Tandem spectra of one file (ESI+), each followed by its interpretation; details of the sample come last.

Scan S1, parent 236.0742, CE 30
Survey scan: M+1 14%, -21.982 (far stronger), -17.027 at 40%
62.0878 : 6; 128.0826 : 7; 141.0005 : 13 "C6H5O2S+"; 178.9015 : 7; 219.0477 : 100 "C12H11O2S+".
Interpretation: Best ion formula, uncertain: C12H14NO2S+. (p = 0.83). Observed at 0.3 min.

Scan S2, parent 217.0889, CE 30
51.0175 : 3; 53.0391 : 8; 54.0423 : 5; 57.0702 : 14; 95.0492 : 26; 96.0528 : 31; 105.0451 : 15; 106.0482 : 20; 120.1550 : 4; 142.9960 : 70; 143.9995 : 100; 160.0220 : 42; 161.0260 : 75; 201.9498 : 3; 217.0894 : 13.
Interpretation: Likely magnesium adduct ion: MgC4H16N3O4Na+. (p = 0.55). Observed at 0.3 min.

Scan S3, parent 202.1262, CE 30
65.0059 : 4 "CH5OS+"; 82.0650 : 5 "C5H8N+"; 93.0701 : 20 "C7H9+"; 96.0808 : 3 "C6H10N+"; 96.9871 : 3; 97.8617 : 2; 121.1012 : 9 "C9H13+"; 138.1278 : 41 "C9H16N+"; 139.0757 : 3; 167.0709 : 3; 202.1261 : 100 "precursor".
Interpretation: Likely 9-methanesulfinylnonanenitrile, C[S+]([O-])CCCCCCCCC#N or a close isomer (C10H19NOS, [M+H]+). Likely class: Sulfoxides. (p = 0.89). Observed at 0.3 min.
Possible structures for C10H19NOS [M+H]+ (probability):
- 9-methanesulfinylnonanenitrile, C[S+]([O-])CCCCCCCCC#N, p=45%
- not listed, p=55%

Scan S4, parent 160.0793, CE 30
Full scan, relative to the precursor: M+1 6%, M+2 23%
53.0390 : 26 "C4H5+"; 65.0055 : 5 "CH5OS+"; 67.0542 : 15 "C5H7+"; 69.0700 : 17 "C5H9+"; 70.0649 : 3; 77.0386 : 11 "C6H5+"; 79.0542 : 4; 95.0493 : 100 "C6H7O+"; 96.0809 : 55 "C6H10N+"; 105.0448 : 43; 114.0904 : 3; 115.0575 : 10 "C6H11S+"; 142.9960 : 80; 160.0785 : 45 "precursor".
Interpretation: [M+H]+ of C7H13NOS; a weak lead is 6-methylsulfinylhexanenitrile, C[S+]([O-])CCCCCC#N or something close to it. (p = 0.51). Observed at 0.3 min.
Possible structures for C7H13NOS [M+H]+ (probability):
- 6-methylsulfinylhexanenitrile, C[S+]([O-])CCCCCC#N, p=37%
- 6-(methylthio)hexanenitrile oxide, CSCCCCCC#[N+][O-], p=7%
- not listed, p=56%

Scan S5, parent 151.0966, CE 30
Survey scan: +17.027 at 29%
89.0599 : 100 "C4H9O2+"; 95.0855 : 7; 105.0702 : 7; 123.0812 : 36.
Interpretation: [M+H]+ of C6H14O4; best candidate, uncertain: Triethylene glycol, OCCOCCOCCO. Likely class: Organooxygen compounds. (p = 0.67). Observed at 0.4 min.
Possible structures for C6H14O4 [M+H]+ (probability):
- Triethylene glycol, OCCOCCOCCO, p=67%
- not listed, p=33%

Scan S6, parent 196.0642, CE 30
84.0447 : 22 "C4H6NO+"; 95.0857 : 22; 196.0645 : 100 "precursor".
Interpretation: Likely formula C6H13NO4S ([M+H]+, ion C6H14NO4S+). This scan alone may not settle the call. (p = 0.79) The spectrum may be mixed. Observed at 0.4 min.
Possible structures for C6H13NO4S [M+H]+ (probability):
- MES, O=S(=O)(O)CCN1CCOCC1, p=10%
- not listed, p=90%

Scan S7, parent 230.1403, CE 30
58.0653 : 1 "C3H8N+"; 82.0650 : 1 "C5H8N+"; 107.0606 : 1 "C6H7N2+"; 111.9578 : 1; 124.0870 : 4 "C6H10N3+"; 140.9997 : 1; 170.1176 : 1; 212.1630 : 2; 230.1404 : 100 "precursor".
Interpretation: Best ion formula, uncertain: C12H16N5+. This scan alone may not settle the call. (p = 0.76). Observed at 0.4 min.

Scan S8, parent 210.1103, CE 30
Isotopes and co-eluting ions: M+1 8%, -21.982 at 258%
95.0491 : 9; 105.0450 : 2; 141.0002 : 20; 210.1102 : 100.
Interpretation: Composition C9H17NNaO3+; not identified further. This ion alone may not settle the call. Observed at 0.4 min.

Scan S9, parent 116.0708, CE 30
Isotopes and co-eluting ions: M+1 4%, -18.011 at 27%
70.0653 : 100 "C4H8N+"; 74.0966 : 9; 116.0707 : 29 "precursor".
Interpretation: Likely Proline, O=C(O)C1CCCN1 or a close isomer (C5H9NO2, [M+H]+). Likely class: Carboxylic acids and derivatives. (p = 0.79). Observed at 0.4 min.
Possible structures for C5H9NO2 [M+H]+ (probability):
- Proline, O=C(O)C1CCCN1, p=43%
- 2-(prop-1-enylamino)acetic acid, CC=CNCC(=O)O, p=3%
- not listed, p=54%

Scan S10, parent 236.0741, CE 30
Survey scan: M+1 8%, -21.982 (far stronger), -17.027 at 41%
50.9019 : 10; 55.9764 : 10; 140.9999 : 24 "C6H5O2S+"; 219.0468 : 100 "C12H11O2S+".
Interpretation: Best ion formula, uncertain: C12H14NO2S+. (p = 0.54). Observed at 0.4 min.

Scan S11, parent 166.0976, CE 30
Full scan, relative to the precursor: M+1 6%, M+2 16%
120.0810 : 9; 124.0871 : 100 "C6H10N3+"; 125.0711 : 10 "C6H9N2O+"; 166.0978 : 43 "precursor".
Interpretation: Likely formula C8H11N3O ([M+H]+, ion C8H12N3O+). (p = 0.86). Observed at 0.4 min.

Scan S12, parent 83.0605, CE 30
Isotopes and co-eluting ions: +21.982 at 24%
55.0547 : 5; 56.0499 : 7 "C3H6N+"; 57.9733 : 1; 83.0605 : 100 "precursor".
Interpretation: Likely formula C4H6N2 ([M+H]+, ion C4H7N2+). (p = 0.90). Observed at 0.4 min.
Possible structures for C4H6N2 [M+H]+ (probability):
- Fomepizole, Cc1cn[nH]c1, p=15%
- 2-Methylimidazole, Cc1ncc[nH]1, p=4%
- not listed, p=81%

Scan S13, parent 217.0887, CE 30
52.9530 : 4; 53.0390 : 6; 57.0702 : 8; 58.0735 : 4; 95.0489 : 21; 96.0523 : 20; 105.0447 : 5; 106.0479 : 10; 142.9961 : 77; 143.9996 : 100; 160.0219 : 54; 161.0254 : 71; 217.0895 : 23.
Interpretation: Likely magnesium adduct ion: MgC4H16N3O4Na+. (p = 0.55). Observed at 0.4 min.

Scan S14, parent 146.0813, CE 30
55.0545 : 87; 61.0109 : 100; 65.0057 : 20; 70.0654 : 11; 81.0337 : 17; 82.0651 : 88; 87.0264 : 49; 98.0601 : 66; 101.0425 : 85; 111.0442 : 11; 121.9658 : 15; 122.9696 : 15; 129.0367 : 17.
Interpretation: Composition C6H12NO3+; not identified further. The spectrum may be mixed. Observed at 0.4 min.

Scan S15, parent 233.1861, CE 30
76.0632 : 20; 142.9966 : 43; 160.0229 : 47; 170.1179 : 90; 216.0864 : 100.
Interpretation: Best ion formula, uncertain: C11H25N2O3+. Much of the strong signal is not assigned to this ion. Observed at 0.4 min.

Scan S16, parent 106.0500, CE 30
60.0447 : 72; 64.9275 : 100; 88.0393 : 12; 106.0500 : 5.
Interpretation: Likely formula C3H7NO3 ([M+H]+, ion C3H8NO3+). Much of the strong signal is not assigned to this ion. Observed at 0.4 min.

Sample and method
Sample origin: Arabidopsis thaliana
MS platform: Thermo Q Exactive HF hybrid Orbitrap
This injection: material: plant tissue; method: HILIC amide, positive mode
Title: Arabidopsis Nit1 knockout metabolomics
Accession: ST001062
